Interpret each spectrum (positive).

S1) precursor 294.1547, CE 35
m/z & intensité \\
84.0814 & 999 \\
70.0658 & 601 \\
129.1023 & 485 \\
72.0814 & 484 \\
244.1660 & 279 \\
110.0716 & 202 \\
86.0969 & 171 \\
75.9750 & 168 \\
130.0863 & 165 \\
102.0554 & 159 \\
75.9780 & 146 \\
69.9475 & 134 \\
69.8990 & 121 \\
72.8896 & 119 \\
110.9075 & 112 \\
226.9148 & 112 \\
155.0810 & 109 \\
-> Tentative composition C12H24NO7+. This spectrum alone may not be enough to confirm it. Retention 8.7 min.
Assigned peaks: m/z 70.0658 C4H8N+; m/z 72.0814 C4H10N+; m/z 84.0814 C5H10N+; m/z 86.0969 C5H12N+; m/z 102.0554 C4H8NO2+ (C8H16O5 lost); m/z 130.0863 C6H12NO2+ (C6H12O5 lost)

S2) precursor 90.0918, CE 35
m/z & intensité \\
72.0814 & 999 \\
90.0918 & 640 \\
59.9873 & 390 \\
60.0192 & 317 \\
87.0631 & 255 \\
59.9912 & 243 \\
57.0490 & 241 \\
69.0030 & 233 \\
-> Losses from the precursor: H2O to 72.0814. Small ions: 72.0814 C4H10N+. The spectrum may be mixed. Retention 8.9 min.

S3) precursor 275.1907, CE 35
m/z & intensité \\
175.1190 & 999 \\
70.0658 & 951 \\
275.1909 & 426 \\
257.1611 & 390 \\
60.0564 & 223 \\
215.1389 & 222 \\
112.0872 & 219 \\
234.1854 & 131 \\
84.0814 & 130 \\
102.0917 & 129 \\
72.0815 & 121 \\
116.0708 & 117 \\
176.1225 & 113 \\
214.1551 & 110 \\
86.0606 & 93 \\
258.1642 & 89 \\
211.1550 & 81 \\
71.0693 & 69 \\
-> Ion C11H24N5O3+, likely [M+H]+ of C11H23N5O3; structure open. Likely class: Carboxylic acids and derivatives. What was isolated is the M+1 isotope of that ion. Retention 8.6 min.

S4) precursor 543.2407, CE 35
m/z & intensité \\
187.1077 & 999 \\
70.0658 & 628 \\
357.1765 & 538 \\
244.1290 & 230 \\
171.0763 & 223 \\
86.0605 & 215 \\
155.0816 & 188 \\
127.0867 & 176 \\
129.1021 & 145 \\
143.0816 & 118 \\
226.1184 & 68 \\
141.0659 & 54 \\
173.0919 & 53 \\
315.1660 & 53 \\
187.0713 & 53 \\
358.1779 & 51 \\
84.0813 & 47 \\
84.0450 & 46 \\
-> Ion C22H35N6O10+, likely [M+H]+ of C22H34N6O10; structure open. Retention 8.4 min.
Possible structures for C22H34N6O10 [M+H]+ (probability): CC(NC(=O)C1CCCN1C(=O)CNC(=O)C1CC(O)CN1C(=O)C(CCC(=O)O)NC(=O)CN)C(=O)O (in silico): 0.19; something else: 0.81
Assigned peaks: m/z 70.0658 C4H8N+; m/z 84.0450 C4H6NO+; m/z 84.0813 C5H10N+; m/z 86.0605 C4H8NO+; m/z 127.0867 C6H11N2O+; m/z 129.1021 C6H13N2O+; m/z 141.0659 C6H9N2O2+; m/z 143.0816 C6H11N2O2+; m/z 155.0816 C7H11N2O2+; m/z 171.0763 C7H11N2O3+; m/z 173.0919 C7H13N2O3+; m/z 187.0713 C7H11N2O4+; m/z 187.1077 C8H15N2O3+; m/z 226.1184 C10H16N3O3+; m/z 244.1290 C10H18N3O4+

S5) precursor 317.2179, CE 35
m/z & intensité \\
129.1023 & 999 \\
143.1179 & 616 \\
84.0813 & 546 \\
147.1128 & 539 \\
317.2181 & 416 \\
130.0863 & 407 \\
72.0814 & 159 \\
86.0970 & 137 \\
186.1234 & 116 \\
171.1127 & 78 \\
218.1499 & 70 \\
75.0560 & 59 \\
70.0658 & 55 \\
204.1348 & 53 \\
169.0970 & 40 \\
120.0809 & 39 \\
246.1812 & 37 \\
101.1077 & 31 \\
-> [M+H]+ of C14H28N4O4; a weak lead is glycylisoleucyllysine, CCC(C)C(NC(=O)CN)C(=O)NC(CCCCN)C(=O)O or something close to it. Likely class: Polypeptides. Retention 7.9 min.
Possible structures for C14H28N4O4 [M+H]+ (probability): glycylisoleucyllysine, CCC(C)C(NC(=O)CN)C(=O)NC(CCCCN)C(=O)O: 0.09; glycylleucyllysine, CC(C)CC(NC(=O)CN)C(=O)NC(CCCCN)C(=O)O: 0.04; something else: 0.87
Assigned peaks: m/z 70.0658 C4H8N+; m/z 72.0814 C4H10N+; m/z 75.0560 C2H7N2O+; m/z 84.0813 C5H10N+; m/z 86.0970 C5H12N+; m/z 129.1023 C6H13N2O+ (C8H16N2O3 lost); m/z 130.0863 C6H12NO2+ (C8H17N3O2 lost); m/z 143.1179 C7H15N2O+ (C7H14N2O3 lost); m/z 147.1128 C6H15N2O2+ (C8H14N2O2 lost); m/z 171.1127 C8H15N2O2+ (C6H14N2O2 lost); m/z 186.1234 C8H16N3O2+ (C6H13NO2 lost); m/z 204.1348 C8H18N3O3+ (C6H11NO lost); m/z 218.1499 C9H20N3O3+ (C5H9NO lost); m/z 317.2181 precursor

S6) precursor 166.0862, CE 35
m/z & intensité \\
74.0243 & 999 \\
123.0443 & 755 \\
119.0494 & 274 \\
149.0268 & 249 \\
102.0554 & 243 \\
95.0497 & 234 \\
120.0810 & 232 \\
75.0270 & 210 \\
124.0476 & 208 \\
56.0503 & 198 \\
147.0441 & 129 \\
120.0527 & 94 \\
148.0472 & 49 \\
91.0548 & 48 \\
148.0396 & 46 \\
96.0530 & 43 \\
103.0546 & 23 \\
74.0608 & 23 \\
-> [M+H]+ of C9H11NO2, probably Phenylalanine, NC(Cc1ccccc1)C(=O)O. The spectrum may be mixed. Retention 7.5 min.
Possible structures for C9H11NO2 [M+H]+ (probability): Phenylalanine, NC(Cc1ccccc1)C(=O)O: 0.72; something else: 0.28
Assigned peaks: m/z 56.0503 C3H6N+ (C6H6O2 lost); m/z 74.0243 C2H4NO2+ (C7H8 lost); m/z 91.0548 C7H7+ benzyl/tropylium; m/z 95.0497 C6H7O+ (C3H5NO lost); m/z 102.0554 C4H8NO2+ (C5H4 lost); m/z 119.0494 C8H7O+ (CH5NO lost); m/z 120.0810 C8H10N+ phenylalanine immonium; m/z 123.0443 C7H7O2+ (C2H5N lost)

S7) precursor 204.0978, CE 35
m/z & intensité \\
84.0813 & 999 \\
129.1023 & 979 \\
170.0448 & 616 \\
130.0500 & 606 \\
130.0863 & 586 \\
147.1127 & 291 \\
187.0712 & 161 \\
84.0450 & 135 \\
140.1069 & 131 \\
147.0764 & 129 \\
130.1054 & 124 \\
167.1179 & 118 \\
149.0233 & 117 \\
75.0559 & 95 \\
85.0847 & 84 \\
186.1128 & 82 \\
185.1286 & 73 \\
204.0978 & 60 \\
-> [M+H]+ of C7H13N3O4; probably Glycyl-L-glutamine, NCC(=O)NC(CCC(N)=O)C(=O)O or a near isomer. Likely class: Carboxylic acids and derivatives. Retention 8.1 min.
Possible structures for C7H13N3O4 [M+H]+ (probability): Glycyl-L-glutamine, NCC(=O)NC(CCC(N)=O)C(=O)O: 0.37; something else: 0.63
Assigned peaks: m/z 75.0559 C2H7N2O+ (C5H7NO3 lost); m/z 84.0450 C4H6NO+ (C3H8N2O3 lost); m/z 84.0813 C5H10N+ (C2H4N2O4 lost); m/z 129.1023 C6H13N2O+ (CHNO3 lost); m/z 130.0500 C5H8NO3+ (C2H6N2O lost); m/z 130.0863 C6H12NO2+ (CH2N2O2 lost); m/z 147.0764 C5H11N2O3+ (C2H3NO lost); m/z 187.0712 C7H11N2O4+ (NH3 lost); m/z 204.0978 precursor

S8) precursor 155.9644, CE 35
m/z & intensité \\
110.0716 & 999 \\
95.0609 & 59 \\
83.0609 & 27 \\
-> No confident match or formula. The spectrum may be mixed. Retention 8.9 min.

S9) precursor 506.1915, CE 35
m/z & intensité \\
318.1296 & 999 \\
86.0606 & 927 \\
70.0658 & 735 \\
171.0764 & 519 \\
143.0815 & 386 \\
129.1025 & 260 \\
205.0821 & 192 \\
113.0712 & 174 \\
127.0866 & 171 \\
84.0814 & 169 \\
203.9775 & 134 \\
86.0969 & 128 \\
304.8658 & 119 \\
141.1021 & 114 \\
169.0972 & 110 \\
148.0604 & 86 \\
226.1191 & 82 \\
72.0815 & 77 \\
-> Tentative composition C27H28N3O7+. This spectrum alone may not be enough to confirm it. Retention 8.2 min.
Assigned peaks: m/z 70.0658 C4H8N+; m/z 72.0815 C4H10N+; m/z 84.0814 C5H10N+; m/z 86.0606 C4H8NO+; m/z 86.0969 C5H12N+; m/z 113.0712 C5H9N2O+; m/z 127.0866 C6H11N2O+; m/z 129.1025 C6H13N2O+; m/z 141.1021 C7H13N2O+; m/z 143.0815 C6H11N2O2+; m/z 148.0604 C5H10NO4+; m/z 169.0972 C8H13N2O2+; m/z 171.0764 C7H11N2O3+; m/z 205.0821 C7H13N2O5+; m/z 226.1191 C10H16N3O3+; m/z 318.1296 C12H20N3O7+ (C15H8 lost)

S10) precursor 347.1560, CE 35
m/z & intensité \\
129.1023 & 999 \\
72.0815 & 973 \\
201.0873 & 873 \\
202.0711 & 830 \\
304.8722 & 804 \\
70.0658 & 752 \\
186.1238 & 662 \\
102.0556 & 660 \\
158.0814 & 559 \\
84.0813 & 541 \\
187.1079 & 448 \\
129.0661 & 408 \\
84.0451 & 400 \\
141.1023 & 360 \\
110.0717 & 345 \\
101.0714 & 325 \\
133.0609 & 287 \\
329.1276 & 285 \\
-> Small ions: 158.0814 C7H12NO3+, 141.1023 C7H13N2O+, 129.1023 C6H13N2O+, 129.0661 C5H9N2O2+, 110.0717 C5H8N3+, 102.0556 C4H8NO2+, 101.0714 C4H9N2O+, 84.0813 C5H10N+, 84.0451 C4H6NO+, 72.0815 C4H10N+, 70.0658 C4H8N+. Retention 8.6 min.

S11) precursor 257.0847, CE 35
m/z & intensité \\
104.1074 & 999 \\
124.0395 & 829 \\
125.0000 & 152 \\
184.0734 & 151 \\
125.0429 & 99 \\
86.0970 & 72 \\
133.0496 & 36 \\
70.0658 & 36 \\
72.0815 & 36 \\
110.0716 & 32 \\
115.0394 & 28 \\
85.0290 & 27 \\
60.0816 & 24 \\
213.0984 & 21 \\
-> The ion is C11H14NO6+. What was isolated is the M+1 isotope of that ion. Retention 8.1 min.

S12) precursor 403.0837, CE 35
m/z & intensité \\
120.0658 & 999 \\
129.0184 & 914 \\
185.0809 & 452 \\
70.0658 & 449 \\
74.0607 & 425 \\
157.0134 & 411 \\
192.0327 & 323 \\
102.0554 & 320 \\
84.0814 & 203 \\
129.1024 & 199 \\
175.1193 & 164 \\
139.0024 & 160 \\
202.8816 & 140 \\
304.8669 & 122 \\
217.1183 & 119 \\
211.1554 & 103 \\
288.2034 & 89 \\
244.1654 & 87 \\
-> Formula candidates: C12H15N6O10+ 0.17. Small ions: 157.0134 C6H5O5+, 129.1024 C6H13N2O+, 129.0184 C5H5O4+, 120.0658 C4H10NO3+, 102.0554 C4H8NO2+, 84.0814 C5H10N+, 74.0607 C3H8NO+, 70.0658 C4H8N+. Retention 8.7 min.

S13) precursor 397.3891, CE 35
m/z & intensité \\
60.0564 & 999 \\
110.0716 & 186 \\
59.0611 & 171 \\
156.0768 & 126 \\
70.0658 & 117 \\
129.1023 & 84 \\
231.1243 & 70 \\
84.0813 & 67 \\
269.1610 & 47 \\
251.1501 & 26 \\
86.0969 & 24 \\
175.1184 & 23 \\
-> Small ions: 156.0768 C6H10N3O2+, 129.1023 C6H13N2O+, 110.0716 C5H8N3+, 84.0813 C5H10N+, 70.0658 C4H8N+. Retention 7.9 min.

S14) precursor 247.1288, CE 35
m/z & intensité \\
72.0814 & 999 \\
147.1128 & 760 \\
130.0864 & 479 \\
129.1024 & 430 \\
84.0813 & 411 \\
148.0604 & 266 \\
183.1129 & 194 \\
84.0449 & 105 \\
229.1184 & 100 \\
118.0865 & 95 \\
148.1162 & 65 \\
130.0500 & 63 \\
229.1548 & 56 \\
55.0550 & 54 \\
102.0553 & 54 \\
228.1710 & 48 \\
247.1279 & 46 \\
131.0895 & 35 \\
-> Ion C10H19N2O5+, likely [M+H]+ of C10H18N2O5; structure open. Likely class: Carboxylic acids and derivatives. A better scan would help confirm this. Retention 8.1 min.
Assigned peaks: m/z 55.0550 C4H7+ (C6H12N2O5 lost); m/z 72.0814 C4H10N+ (C6H9NO5 lost); m/z 84.0449 C4H6NO+ (C6H13NO4 lost); m/z 84.0813 C5H10N+ (C5H9NO5 lost); m/z 102.0553 C4H8NO2+ (C6H11NO3 lost); m/z 118.0865 C5H12NO2+ (C5H7NO3 lost); m/z 129.1024 C6H13N2O+ (C4H6O4 lost); m/z 130.0500 C5H8NO3+ (C5H11NO2 lost); m/z 130.0864 C6H12NO2+ (C4H7NO3 lost); m/z 147.1128 C6H15N2O2+ (C4H4O3 lost); m/z 148.0604 C5H10NO4+ (C5H9NO lost); m/z 183.1129 C9H15N2O2+ (CH2O2 + H2O lost); m/z 229.1184 C10H17N2O4+ (H2O lost); m/z 247.1279 precursor

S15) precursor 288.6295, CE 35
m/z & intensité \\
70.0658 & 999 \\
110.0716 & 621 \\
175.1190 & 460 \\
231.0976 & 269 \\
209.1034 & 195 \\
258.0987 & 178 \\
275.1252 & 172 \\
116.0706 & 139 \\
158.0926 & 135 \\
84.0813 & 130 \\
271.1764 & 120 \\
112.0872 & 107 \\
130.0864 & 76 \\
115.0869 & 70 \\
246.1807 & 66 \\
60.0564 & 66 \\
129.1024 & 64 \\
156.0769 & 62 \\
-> Small ions: 84.0813 C5H10N+, 70.0658 C4H8N+. Retention 8.4 min.

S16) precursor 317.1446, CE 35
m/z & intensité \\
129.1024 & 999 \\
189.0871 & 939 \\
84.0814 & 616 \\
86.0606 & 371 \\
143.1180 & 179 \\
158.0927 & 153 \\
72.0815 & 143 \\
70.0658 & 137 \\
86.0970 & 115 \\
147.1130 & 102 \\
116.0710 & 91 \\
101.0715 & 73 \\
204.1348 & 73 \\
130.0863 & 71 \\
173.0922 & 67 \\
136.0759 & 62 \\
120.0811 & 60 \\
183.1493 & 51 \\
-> Small ions: 173.0922 C7H13N2O3+, 158.0927 C6H12N3O2+, 147.1130 C6H15N2O2+, 143.1180 C7H15N2O+, 136.0759 C8H10NO+, 130.0863 C6H12NO2+, 129.1024 C6H13N2O+, 120.0811 C8H10N+, 116.0710 C5H10NO2+, 101.0715 C4H9N2O+, 86.0970 C5H12N+, 86.0606 C4H8NO+, 84.0814 C5H10N+, 72.0815 C4H10N+, 70.0658 C4H8N+. Retention 7.4 min.

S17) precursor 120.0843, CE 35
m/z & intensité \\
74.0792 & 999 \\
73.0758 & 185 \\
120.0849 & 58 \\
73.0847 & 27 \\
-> Losses from the precursor: CH2O2 to 74.0792. Retention 7.4 min.

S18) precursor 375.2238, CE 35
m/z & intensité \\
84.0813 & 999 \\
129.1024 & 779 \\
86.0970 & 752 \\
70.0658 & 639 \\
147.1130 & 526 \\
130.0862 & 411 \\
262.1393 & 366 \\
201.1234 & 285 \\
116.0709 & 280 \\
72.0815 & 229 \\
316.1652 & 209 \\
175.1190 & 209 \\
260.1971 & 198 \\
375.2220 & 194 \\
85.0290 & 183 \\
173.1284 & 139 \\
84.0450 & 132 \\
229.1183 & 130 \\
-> Tentative composition C16H31N4O6+. Retention 7.3 min.
Possible structures for C16H30N4O6 [M+H]+ (probability): leucylaspartyllysine, CC(C)CC(N)C(=O)NC(CC(=O)O)C(=O)NC(CCCCN)C(=O)O: 0.08; glutamylvalyllysine, CC(C)C(NC(=O)C(N)CCC(=O)O)C(=O)NC(CCCCN)C(=O)O: 0.07; aspartylisoleucyllysine, CCC(C)C(NC(=O)C(N)CC(=O)O)C(=O)NC(CCCCN)C(=O)O: 0.07; isoleucylaspartyllysine, CCC(C)C(N)C(=O)NC(CC(=O)O)C(=O)NC(CCCCN)C(=O)O: 0.06; something else: 0.72
Assigned peaks: m/z 70.0658 C4H8N+; m/z 72.0815 C4H10N+; m/z 84.0450 C4H6NO+; m/z 84.0813 C5H10N+; m/z 85.0290 C4H5O2+; m/z 86.0970 C5H12N+; m/z 116.0709 C5H10NO2+; m/z 129.1024 C6H13N2O+; m/z 130.0862 C6H12NO2+; m/z 147.1130 C6H15N2O2+; m/z 173.1284 C8H17N2O2+; m/z 175.1190 C6H15N4O2+; m/z 201.1234 C9H17N2O3+ (C7H14N2O3 lost); m/z 229.1183 C10H17N2O4+ (C6H14N2O2 lost); m/z 260.1971 C12H26N3O3+ (C4H5NO3 lost); m/z 375.2220 precursor

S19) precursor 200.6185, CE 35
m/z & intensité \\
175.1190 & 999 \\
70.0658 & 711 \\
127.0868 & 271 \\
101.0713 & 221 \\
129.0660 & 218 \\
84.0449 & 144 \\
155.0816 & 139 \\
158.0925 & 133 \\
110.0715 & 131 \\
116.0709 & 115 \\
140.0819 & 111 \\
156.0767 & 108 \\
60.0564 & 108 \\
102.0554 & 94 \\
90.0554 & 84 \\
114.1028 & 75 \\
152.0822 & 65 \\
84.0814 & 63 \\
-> Not annotated. Retention 8.9 min.

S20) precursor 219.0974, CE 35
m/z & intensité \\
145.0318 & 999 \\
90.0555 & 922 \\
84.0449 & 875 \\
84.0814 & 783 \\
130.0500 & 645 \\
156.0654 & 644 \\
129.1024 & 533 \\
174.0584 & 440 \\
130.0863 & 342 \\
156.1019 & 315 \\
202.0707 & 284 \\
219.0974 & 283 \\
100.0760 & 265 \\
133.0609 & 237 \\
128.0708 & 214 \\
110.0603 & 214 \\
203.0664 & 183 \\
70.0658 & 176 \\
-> Ion C8H15N2O5+, likely [M+H]+ of C8H14N2O5; structure open. Likely class: Carboxylic acids and derivatives. Retention 8.4 min.
Possible structures for C8H14N2O5 [M+H]+ (probability): CC(NC(=O)CCC(N)C(=O)O)C(=O)O: 0.11; something else: 0.89
Assigned peaks: m/z 70.0658 C4H8N+ (C4H7NO5 lost); m/z 84.0449 C4H6NO+ (C4H9NO4 lost); m/z 84.0814 C5H10N+ (C3H5NO5 lost); m/z 90.0555 C3H8NO2+ (C5H7NO3 lost); m/z 100.0760 C5H10NO+ (C3H5NO4 lost); m/z 110.0603 C6H8NO+ (C2H7NO4 lost); m/z 128.0708 C6H10NO2+ (C2H5NO3 lost); m/z 129.1024 C6H13N2O+ (C2H2O4 lost); m/z 130.0500 C5H8NO3+ (C3H7NO2 lost); m/z 130.0863 C6H12NO2+ (C2H3NO3 lost); m/z 133.0609 C4H9N2O3+ (C4H6O2 lost); m/z 156.0654 C7H10NO3+ (CH5NO2 lost); m/z 202.0707 C8H12NO5+ (NH3 lost); m/z 203.0664 C7H11N2O5+ (CH4 lost); m/z 219.0974 precursor

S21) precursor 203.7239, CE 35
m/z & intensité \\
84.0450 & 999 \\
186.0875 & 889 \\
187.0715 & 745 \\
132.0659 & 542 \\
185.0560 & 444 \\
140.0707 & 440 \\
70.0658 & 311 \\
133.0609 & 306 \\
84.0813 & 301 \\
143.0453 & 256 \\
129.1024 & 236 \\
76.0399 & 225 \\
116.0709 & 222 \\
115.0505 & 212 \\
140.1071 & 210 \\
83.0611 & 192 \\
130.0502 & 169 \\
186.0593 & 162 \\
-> Unassigned. The spectrum may be mixed. Retention 7.4 min.

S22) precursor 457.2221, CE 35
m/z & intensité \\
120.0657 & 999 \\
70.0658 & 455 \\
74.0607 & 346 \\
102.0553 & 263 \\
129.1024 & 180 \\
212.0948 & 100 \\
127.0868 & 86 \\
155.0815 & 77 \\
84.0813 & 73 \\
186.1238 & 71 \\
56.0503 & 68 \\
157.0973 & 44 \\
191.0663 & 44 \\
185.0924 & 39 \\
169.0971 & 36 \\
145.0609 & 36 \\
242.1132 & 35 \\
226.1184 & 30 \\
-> Formula candidates: C19H33N6O5S+ 0.12. Small ions: 155.0815 C7H11N2O2+, 129.1024 C6H13N2O+, 127.0868 C6H11N2O+, 120.0657 C4H10NO3+, 102.0553 C4H8NO2+, 84.0813 C5H10N+, 74.0607 C3H8NO+, 70.0658 C4H8N+. The spectrum may be mixed. Retention 8.7 min.

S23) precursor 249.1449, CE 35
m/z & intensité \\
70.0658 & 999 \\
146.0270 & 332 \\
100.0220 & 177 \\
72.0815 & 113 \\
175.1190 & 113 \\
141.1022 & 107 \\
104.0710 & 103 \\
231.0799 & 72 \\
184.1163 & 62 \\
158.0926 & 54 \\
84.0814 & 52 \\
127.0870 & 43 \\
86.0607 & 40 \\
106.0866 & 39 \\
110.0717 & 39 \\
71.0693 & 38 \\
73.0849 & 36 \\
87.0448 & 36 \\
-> Small ions: 141.1022 C7H13N2O+, 104.0710 C4H10NO2+, 84.0814 C5H10N+, 72.0815 C4H10N+, 70.0658 C4H8N+. Retention 7.7 min.

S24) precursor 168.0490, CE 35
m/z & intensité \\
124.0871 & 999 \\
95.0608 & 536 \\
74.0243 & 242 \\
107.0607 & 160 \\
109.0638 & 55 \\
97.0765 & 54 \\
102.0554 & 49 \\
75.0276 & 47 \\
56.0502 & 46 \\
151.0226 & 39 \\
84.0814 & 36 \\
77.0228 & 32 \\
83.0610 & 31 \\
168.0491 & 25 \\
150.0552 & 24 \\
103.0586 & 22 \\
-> Small ions: 74.0243 C2H4NO2+. The spectrum may be mixed. Retention 7.8 min.

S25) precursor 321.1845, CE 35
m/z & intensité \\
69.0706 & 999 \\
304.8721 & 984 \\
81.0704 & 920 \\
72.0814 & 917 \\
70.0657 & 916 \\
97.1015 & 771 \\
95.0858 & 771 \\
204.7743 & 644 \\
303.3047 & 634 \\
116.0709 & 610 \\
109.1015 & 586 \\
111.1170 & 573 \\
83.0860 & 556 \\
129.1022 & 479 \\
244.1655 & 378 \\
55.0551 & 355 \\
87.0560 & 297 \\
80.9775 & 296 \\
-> Small ions: 129.1022 C6H13N2O+, 116.0709 C5H10NO2+, 111.1170 C8H15+, 109.1015 C8H13+, 97.1015 C7H13+, 95.0858 C7H11+, 87.0560 C3H7N2O+, 83.0860 C6H11+, 81.0704 C6H9+, 72.0814 C4H10N+, 70.0657 C4H8N+, 69.0706 C5H9+. Retention 7.5 min.

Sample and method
Organism or sample type: Bacteroides fragilis
MS platform: Thermo Q-Exactive HF
Sample: treatment: 13C-labelled inulin tracer; material: microbial cells; method: HILIC-HRMS; time: 24 h; strain: ATCC 25285; sample source: Bacteroides fragilis cells
Dataset: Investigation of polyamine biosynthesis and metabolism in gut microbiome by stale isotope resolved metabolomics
